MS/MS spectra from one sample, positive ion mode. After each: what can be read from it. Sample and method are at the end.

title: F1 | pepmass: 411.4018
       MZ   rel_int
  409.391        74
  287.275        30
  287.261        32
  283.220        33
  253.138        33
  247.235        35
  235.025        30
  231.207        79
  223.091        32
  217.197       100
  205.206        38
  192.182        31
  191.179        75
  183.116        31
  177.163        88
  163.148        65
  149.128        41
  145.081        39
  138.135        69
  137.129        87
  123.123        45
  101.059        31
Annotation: Fragments with one fitting formula: 163.148 C12H19+. Elutes at 9.7 min.

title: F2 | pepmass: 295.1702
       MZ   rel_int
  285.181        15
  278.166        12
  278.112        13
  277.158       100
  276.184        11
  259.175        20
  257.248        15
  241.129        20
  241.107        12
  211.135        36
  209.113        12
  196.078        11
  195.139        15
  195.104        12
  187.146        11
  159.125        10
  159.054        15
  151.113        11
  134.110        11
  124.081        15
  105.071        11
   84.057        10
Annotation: Precursor loses H2O to 277.158. Fragments with one fitting formula: 151.113 C10H15O+, 105.071 C8H9+. Elutes at 3.4 min.

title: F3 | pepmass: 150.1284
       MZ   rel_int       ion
  150.127       100 C10H16N+ (precursor)
  122.096        10 C8H12N+ loss of C2H4
  109.099         5
   92.058        10
   91.054        29 C7H7+ loss of C3H9N
Annotation: Best ion formula, uncertain: C10H16N+. Elutes at 9.9 min.

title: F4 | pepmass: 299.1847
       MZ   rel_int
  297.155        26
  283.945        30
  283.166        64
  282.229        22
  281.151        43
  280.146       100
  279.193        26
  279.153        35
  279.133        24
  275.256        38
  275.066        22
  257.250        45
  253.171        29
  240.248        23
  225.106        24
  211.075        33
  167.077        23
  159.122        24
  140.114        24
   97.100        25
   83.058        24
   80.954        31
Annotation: Fragments with one fitting formula: 97.100 C7H13+. Elutes at 3.4 min.

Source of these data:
Source: Homo sapiens
Acquired on: maXis
Preparation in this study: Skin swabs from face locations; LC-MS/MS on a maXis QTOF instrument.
Material: facial skin swab
Time: day 1, 4 hours after first use
Treatment: Colgate facial cleanser
Data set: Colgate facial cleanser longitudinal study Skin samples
Keywords: Facial cleanser, skin, temporal
